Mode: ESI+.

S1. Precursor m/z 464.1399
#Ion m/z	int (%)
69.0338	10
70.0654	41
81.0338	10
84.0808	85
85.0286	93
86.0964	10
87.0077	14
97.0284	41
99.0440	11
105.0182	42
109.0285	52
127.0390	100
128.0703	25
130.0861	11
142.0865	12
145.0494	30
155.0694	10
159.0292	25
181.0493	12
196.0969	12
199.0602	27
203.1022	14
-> The ion is C18H26NO13+. A better scan would help confirm this. Estimated probability 0.95. Elutes at 2.0 min.
Assigned peaks: 69.0338 = C4H5O+; 81.0338 = C5H5O+; 85.0286 = C4H5O2+; 87.0077 = C3H3O3+; 97.0284 = C5H5O2+; 99.0440 = C5H7O2+; 105.0182 = C3H5O4+; 109.0285 = C6H5O2+; 127.0390 = C6H7O3+; 145.0494 = C6H9O4+; 155.0694 = C8H11O3+; 159.0292 = C6H7O5+; 181.0493 = C9H9O4+; 196.0969 = C10H14NO3+; 199.0602 = C9H11O5+

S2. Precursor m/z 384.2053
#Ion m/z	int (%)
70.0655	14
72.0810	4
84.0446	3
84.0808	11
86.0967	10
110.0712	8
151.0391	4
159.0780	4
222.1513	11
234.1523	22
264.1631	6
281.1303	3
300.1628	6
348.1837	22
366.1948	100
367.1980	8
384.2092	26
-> Neutral losses: H2O to 366.1948, 2 H2O to 348.1837. By mass alone: 110.0712 C5H8N3+, 86.0967 C5H12N+, 84.0808 C5H10N+, 70.0655 C4H8N+. Tentative formulas, best first: C17H30N5O3S+, score 0.31. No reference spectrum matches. Elutes at 2.0 min.

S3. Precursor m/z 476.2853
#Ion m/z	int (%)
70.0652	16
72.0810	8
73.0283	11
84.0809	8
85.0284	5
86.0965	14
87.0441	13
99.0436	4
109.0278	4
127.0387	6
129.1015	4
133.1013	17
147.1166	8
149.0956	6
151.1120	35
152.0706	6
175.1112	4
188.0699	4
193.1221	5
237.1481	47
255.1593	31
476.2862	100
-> Tentative formulas, best first: C23H42NO9+, score 0.81; C24H46NO4S2+, score 0.09. Under C23H42NO9+: peaks explained: 255.1593 C14H23O4+, 237.1481 C14H21O3+, 193.1221 C12H17O2+, 188.0699 C11H10NO2+, 175.1112 C12H15O+, 152.0706 C8H10NO2+, 151.1120 C10H15O+, 149.0956 C10H13O+, 147.1166 C11H15+, 133.1013 C10H13+, 127.0387 C6H7O3+, 109.0278 C6H5O2+, 99.0436 C5H7O2+, 87.0441 C4H7O2+, 85.0284 C4H5O2+, 73.0283 C3H5O2+. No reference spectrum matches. Elutes at 2.1 min.

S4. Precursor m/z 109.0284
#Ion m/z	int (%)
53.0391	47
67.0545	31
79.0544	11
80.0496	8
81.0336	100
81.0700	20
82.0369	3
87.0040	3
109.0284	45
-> [M+H-H2O]+ of C6H6O3; a weak lead is 5-Hydroxymethyl-2-furancarboxaldehyde, O=Cc1ccc(CO)o1 or something close to it. Estimated probability 0.53. Elutes at 2.1 min.
Assigned peaks: 53.0391 = C4H5+ (loss of C2O2); 81.0336 = C5H5O+ (loss of CO); 109.0284 = precursor
Possible structures (probability): 5-Hydroxymethyl-2-furancarboxaldehyde, O=Cc1ccc(CO)o1 as [M+H-H2O]+ (0.27); 1,4-benzoquinone, O=C1C=CC(=O)C=C1 as [M+H]+ (0.04); none of these (0.69)

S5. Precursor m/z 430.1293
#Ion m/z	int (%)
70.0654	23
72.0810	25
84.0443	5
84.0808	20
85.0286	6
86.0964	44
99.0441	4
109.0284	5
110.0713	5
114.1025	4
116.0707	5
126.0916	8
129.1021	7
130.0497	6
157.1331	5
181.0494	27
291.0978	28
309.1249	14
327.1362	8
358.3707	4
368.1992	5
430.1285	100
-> By mass alone: 130.0497 C5H8NO3+, 129.1021 C6H13N2O+, 126.0916 C7H12NO+, 116.0707 C5H10NO2+, 114.1025 C5H12N3+, 110.0713 C5H8N3+, 109.0284 C6H5O2+, 99.0441 C5H7O2+, 86.0964 C5H12N+, 85.0286 C4H5O2+, 84.0808 C5H10N+, 84.0443 C4H6NO+, 72.0810 C4H10N+, 70.0654 C4H8N+. Commonly read as 86.0964 (leucine or isoleucine immonium), 84.0808 (lysine or pipecolate immonium), 70.0654 (proline immonium), though other structures fit. Tentative formulas, best first: C19H26Cl2N3O4+, score 0.21. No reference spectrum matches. Elutes at 2.1 min.

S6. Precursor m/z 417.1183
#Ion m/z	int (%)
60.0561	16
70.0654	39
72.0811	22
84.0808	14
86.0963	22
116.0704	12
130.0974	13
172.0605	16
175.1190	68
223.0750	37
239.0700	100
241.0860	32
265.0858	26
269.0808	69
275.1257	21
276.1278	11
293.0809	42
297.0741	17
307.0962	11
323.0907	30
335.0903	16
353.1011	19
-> Neutral losses: C6H8O6 to 241.0860. By mass alone: 172.0605 C7H10NO4+, 130.0974 C5H12N3O+, 116.0704 C5H10NO2+, 86.0963 C5H12N+, 84.0808 C5H10N+, 72.0811 C4H10N+, 70.0654 C4H8N+. Commonly read as 86.0963 (leucine or isoleucine immonium), 70.0654 (proline immonium), though other structures fit. Tentative formulas, best first: C14H21N6O7S+, score 0.45. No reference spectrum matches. Elutes at 2.1 min.

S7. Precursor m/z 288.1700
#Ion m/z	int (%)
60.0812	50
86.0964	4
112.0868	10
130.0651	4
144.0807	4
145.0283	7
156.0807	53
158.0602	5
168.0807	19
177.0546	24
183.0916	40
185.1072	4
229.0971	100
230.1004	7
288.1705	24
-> Likely formula C16H22N3O2 ([M]+, ion C16H22N3O2+). Estimated probability 0.79. Elutes at 2.1 min.
Assigned peaks: 60.0812 = C3H10N+; 86.0964 = C5H12N+; 112.0868 = C5H10N3+ (loss of C11H12O2); 144.0807 = C10H10N+ (loss of C6H12N2O2); 145.0283 = C9H5O2+ (loss of C7H17N3); 156.0807 = C11H10N+ (loss of C5H12N2O2); 158.0602 = C10H8NO+ (loss of C6H14N2O); 168.0807 = C12H10N+ (loss of C4H12N2O2); 183.0916 = C12H11N2+ (loss of C4H11NO2); 185.1072 = C12H13N2+ (loss of C4H9NO2); 229.0971 = C13H13N2O2+ (loss of C3H9N); 288.1705 = precursor
Possible structures for C16H22N3O2 [M]+ (probability): C[N+](C)(C)CC1NC(C(=O)O)Cc2c1[nH]c1ccccc21 (in silico) (0.20); none of these (0.80)

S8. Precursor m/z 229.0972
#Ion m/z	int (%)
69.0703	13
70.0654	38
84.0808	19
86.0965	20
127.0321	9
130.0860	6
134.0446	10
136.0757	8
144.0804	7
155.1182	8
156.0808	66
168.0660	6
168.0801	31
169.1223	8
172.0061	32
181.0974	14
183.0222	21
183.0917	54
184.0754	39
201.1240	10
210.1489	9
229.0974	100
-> Neutral losses: CH3NO to 184.0754, CH2O2 to 183.0917. Tentative formulas, best first: C13H13N2O2+, score 0.88. Under C13H13N2O2+: fragments: 184.0754 C12H10NO+, 183.0917 C12H11N2+, 168.0801 C12H10N+, 156.0808 C11H10N+, 144.0804 C10H10N+, 136.0757 C8H10NO+, 70.0654 C4H8N+, 69.0703 C5H9+. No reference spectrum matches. Elutes at 2.1 min.

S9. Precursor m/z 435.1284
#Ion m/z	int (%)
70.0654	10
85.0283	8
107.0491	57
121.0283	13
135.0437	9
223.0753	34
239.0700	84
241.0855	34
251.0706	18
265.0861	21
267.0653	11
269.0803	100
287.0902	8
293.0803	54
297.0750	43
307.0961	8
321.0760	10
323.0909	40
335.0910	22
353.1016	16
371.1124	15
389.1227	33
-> Neutral losses: CH2O2 to 389.1227, CH2O2 + H2O to 371.1124. By mass alone: 107.0491 C7H7O+, 85.0283 C4H5O2+, 70.0654 C4H8N+. Tentative formulas, best first: C22H19N4O6+, score 0.08. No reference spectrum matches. Elutes at 2.1 min.

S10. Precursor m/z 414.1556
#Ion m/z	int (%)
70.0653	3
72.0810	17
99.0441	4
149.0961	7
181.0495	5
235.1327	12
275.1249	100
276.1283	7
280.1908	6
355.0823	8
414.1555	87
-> By mass alone: 149.0961 C10H13O+, 72.0810 C4H10N+. No formula scored well. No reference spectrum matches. Elutes at 2.1 min.

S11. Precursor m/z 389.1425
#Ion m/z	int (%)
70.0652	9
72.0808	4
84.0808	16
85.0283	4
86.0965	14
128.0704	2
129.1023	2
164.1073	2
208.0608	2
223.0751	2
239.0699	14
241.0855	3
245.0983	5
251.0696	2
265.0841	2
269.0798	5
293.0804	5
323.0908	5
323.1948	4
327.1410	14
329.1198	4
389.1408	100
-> By mass alone: 164.1073 C10H14NO+, 129.1023 C6H13N2O+, 128.0704 C6H10NO2+, 86.0965 C5H12N+, 85.0283 C4H5O2+, 84.0808 C5H10N+, 72.0808 C4H10N+, 70.0652 C4H8N+. Commonly read as 86.0965 (leucine or isoleucine immonium), 84.0808 (lysine or pipecolate immonium), 70.0652 (proline immonium), though other structures fit. No formula scored well. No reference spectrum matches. Elutes at 2.1 min.

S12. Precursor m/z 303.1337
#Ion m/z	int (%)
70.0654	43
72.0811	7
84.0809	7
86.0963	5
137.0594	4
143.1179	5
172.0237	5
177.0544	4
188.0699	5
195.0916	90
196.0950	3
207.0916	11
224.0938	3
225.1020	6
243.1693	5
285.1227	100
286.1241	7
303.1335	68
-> [M+H]+ of C16H18N2O4; best candidate, uncertain: Aspergillspin B, OCC(O)C(O)CC(O)c1nccc2c1[nH]c1ccccc12. Estimated probability 0.60. Elutes at 2.1 min.
Assigned peaks: 70.0654 = C4H8N+; 72.0811 = C4H10N+; 84.0809 = C5H10N+; 86.0963 = C5H12N+; 188.0699 = C11H10NO2+ (loss of C5H9NO2); 195.0916 = C13H11N2+ (loss of C3H8O4); 207.0916 = C14H11N2+ (loss of C2H8O4); 225.1020 = C14H13N2O+ (loss of C2H6O3); 285.1227 = C16H17N2O3+ (loss of H2O); 303.1335 = precursor
Possible structures for C16H18N2O4 [M+H]+ (probability): Aspergillspin B, OCC(O)C(O)CC(O)c1nccc2c1[nH]c1ccccc12 (0.60); none of these (0.40)

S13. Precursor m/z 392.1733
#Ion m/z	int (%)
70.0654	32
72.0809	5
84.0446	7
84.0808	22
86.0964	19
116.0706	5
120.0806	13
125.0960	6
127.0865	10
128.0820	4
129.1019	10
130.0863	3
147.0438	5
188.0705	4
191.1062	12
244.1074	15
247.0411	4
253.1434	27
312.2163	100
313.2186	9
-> Neutral losses: SO3 to 312.2163. By mass alone: 129.1019 C6H13N2O+, 127.0865 C6H11N2O+, 125.0960 C8H13O+, 120.0806 C8H10N+, 86.0964 C5H12N+, 84.0808 C5H10N+, 84.0446 C4H6NO+, 72.0809 C4H10N+, 70.0654 C4H8N+. Commonly read as 86.0964 (leucine or isoleucine immonium), 84.0808 (lysine or pipecolate immonium), 70.0654 (proline immonium), though other structures fit. No formula scored well. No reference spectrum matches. Elutes at 2.1 min.

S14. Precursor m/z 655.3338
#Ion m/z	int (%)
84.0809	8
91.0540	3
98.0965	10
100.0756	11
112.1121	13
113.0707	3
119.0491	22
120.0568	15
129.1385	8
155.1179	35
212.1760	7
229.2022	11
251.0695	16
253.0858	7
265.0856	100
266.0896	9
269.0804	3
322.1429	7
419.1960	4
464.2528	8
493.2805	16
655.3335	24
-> Likely formula C34H46N4O9 ([M+H]+, ion C34H47N4O9+). Estimated probability 0.89. Elutes at 2.1 min.
Assigned peaks: 84.0809 = C5H10N+; 98.0965 = C6H12N+; 100.0756 = C5H10NO+; 112.1121 = C7H14N+; 119.0491 = C8H7O+; 120.0568 = C8H8O+•; 129.1385 = C7H17N2+; 155.1179 = C8H15N2O+; 212.1760 = C11H22N3O+; 229.2022 = C11H25N4O+; 251.0695 = C16H11O3+; 253.0858 = C16H13O3+; 265.0856 = C17H13O3+; 322.1429 = C20H20NO3+; 419.1960 = C25H27N2O4+; 464.2528 = C27H34N3O4+ (loss of C7H13NO5); 493.2805 = C28H37N4O4+ (loss of C6H10O5); 655.3335 = precursor

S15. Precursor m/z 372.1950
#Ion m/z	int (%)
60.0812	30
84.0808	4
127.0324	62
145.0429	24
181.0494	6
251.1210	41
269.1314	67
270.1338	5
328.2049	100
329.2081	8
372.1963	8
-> Neutral losses: CO2 to 328.2049. Tentative formulas, best first: C17H30N3O4S+, score 0.56. The first would be C17H29N3O4S as [M+H]+. Under C17H30N3O4S+: peaks explained: 328.2049 C16H30N3O2S+, 269.1314 C13H21N2O2S+, 251.1210 C13H19N2OS+, 181.0494 C9H9O4+, 145.0429 C5H9N2OS+, 127.0324 C5H7N2S+, 84.0808 C5H10N+, 60.0812 C3H10N+. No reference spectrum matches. Elutes at 2.1 min.

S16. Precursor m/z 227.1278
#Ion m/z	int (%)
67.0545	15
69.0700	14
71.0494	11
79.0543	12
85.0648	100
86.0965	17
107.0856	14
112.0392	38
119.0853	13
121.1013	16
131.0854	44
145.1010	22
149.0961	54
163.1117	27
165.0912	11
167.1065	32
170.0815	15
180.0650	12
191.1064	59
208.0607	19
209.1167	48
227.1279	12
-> Neutral losses: H2O to 209.1167, 2 H2O to 191.1064, C2H4O2 to 167.1065, CH2O2 + H2O to 163.1117. By mass alone: 170.0815 C8H12NO3+, 165.0912 C10H13O2+, 163.1117 C11H15O+, 149.0961 C10H13O+, 121.1013 C9H13+, 119.0853 C9H11+, 107.0856 C8H11+, 86.0965 C5H12N+, 85.0648 C5H9O+, 79.0543 C6H7+, 71.0494 C4H7O+, 69.0700 C5H9+, 67.0545 C5H7+. Commonly read as 86.0965 (leucine or isoleucine immonium), though other structures fit. No formula scored well. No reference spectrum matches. Elutes at 2.1 min.

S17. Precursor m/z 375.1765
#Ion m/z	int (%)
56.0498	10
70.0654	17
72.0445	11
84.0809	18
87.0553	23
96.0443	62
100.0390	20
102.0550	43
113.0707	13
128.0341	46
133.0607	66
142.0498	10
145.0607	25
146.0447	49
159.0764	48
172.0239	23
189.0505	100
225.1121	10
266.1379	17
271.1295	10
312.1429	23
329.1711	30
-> Neutral losses: CH2O2 to 329.1711. Tentative formulas, best first: C16H27N2O8+, score 0.71. The first would be C16H26N2O8 as [M+H]+. Under C16H27N2O8+: main product ions: 329.1711 C15H25N2O6+, 312.1429 C15H22NO6+, 271.1295 C12H19N2O5+, 266.1379 C14H20NO4+, 225.1121 C12H17O4+, 189.0505 C6H9N2O5+, 172.0239 C6H6NO5+, 159.0764 C6H11N2O3+, 146.0447 C5H8NO4+, 145.0607 C5H9N2O3+, 142.0498 C6H8NO3+, 133.0607 C4H9N2O3+, 128.0341 C5H6NO3+, 113.0707 C5H9N2O+, 102.0550 C4H8NO2+, 100.0390 C4H6NO2+, 96.0443 C5H6NO+, 87.0553 C3H7N2O+, 84.0809 C5H10N+, 72.0445 C3H6NO+, 70.0654 C4H8N+, 56.0498 C3H6N+. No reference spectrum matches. Elutes at 2.1 min.

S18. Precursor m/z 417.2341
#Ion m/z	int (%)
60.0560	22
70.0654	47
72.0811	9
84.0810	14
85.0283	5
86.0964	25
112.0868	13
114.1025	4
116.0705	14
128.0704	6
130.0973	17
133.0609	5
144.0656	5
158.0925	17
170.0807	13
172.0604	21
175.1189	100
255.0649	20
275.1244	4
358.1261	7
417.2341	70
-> By mass alone: 158.0925 C6H12N3O2+, 130.0973 C5H12N3O+, 128.0704 C6H10NO2+, 116.0705 C5H10NO2+, 112.0868 C5H10N3+, 86.0964 C5H12N+, 84.0810 C5H10N+, 72.0811 C4H10N+, 70.0654 C4H8N+. Commonly read as 86.0964 (leucine or isoleucine immonium), 70.0654 (proline immonium), though other structures fit. Tentative formulas, best first: C18H33N4O7+, score 0.20. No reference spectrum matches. Elutes at 2.1 min.

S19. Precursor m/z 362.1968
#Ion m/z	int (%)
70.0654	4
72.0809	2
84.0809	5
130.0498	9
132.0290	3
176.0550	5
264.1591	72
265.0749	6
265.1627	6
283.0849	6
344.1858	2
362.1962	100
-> Tentative formulas, best first: C20H28NO5+, score 0.74. The first would be C20H27NO5 as [M+H]+. Under C20H28NO5+: fragment formulas: 264.1591 C15H22NO3+, 176.0550 C6H10NO5+, 132.0290 C4H6NO4+, 130.0498 C5H8NO3+, 84.0809 C5H10N+, 70.0654 C4H8N+. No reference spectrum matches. Elutes at 2.1 min.

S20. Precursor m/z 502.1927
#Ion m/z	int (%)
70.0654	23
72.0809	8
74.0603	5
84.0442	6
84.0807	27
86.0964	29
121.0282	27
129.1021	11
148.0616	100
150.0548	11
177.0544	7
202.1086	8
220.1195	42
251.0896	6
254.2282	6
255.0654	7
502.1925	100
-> By mass alone: 148.0616 C6H6N5+, 129.1021 C6H13N2O+, 86.0964 C5H12N+, 84.0807 C5H10N+, 84.0442 C4H6NO+, 72.0809 C4H10N+, 70.0654 C4H8N+. Commonly read as 86.0964 (leucine or isoleucine immonium), 84.0807 (lysine or pipecolate immonium), 70.0654 (proline immonium), though other structures fit. Tentative formulas, best first: C23H28N5O8+, score 0.24. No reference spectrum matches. Elutes at 2.2 min.

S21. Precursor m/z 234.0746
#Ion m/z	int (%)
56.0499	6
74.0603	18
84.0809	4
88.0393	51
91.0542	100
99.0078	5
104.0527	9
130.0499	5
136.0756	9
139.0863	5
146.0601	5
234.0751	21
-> Best ion formula, uncertain: C12H12NO4+. The call may need more than this one scan. Estimated probability 0.57. Elutes at 2.2 min.
Assigned peaks: 56.0499 = C3H6N+ (loss of C9H6O4); 88.0393 = C3H6NO2+ (loss of C9H6O2); 91.0542 = C7H7+ (loss of C5H5NO4); 99.0078 = C4H3O3+ (loss of C8H9NO); 130.0499 = C5H8NO3+ (loss of C7H4O); 136.0756 = C8H10NO+ (loss of C4H2O3); 146.0601 = C9H8NO+ (loss of C3H4O3); 234.0751 = precursor
Possible structures for C12H13NO5 [M+H-H2O]+ (probability): n-carboxyacetyl-d-phenylalanine, O=C(O)CC(=O)NC(Cc1ccccc1)C(=O)O (0.28); none of these (0.72)

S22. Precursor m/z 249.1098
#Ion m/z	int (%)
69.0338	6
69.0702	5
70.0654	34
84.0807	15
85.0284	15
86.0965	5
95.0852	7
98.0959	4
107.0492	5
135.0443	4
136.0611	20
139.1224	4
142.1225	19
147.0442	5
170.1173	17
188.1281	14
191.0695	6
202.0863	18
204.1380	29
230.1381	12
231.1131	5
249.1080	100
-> By mass alone: 170.1173 C9H16NO2+, 142.1225 C8H16NO+, 139.1224 C8H15N2+, 107.0492 C7H7O+, 98.0959 C6H12N+, 95.0852 C7H11+, 86.0965 C5H12N+, 85.0284 C4H5O2+, 84.0807 C5H10N+, 70.0654 C4H8N+, 69.0702 C5H9+, 69.0338 C4H5O+. Commonly read as 84.0807 (lysine or pipecolate immonium), 70.0654 (proline immonium), though other structures fit. No formula scored well. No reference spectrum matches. Elutes at 2.2 min.

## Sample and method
Source given for the study: C57BL/6N
MS platform: Q Exactive
Sample metadata: material: control food; time: surgery; latitude and longitude as deposited: 42.06 N, 87.67 W; extract: methanol-water (1:1); method: C18 reverse phase, positive mode, Q Exactive
Project: ONR Primary - Stool
Accession: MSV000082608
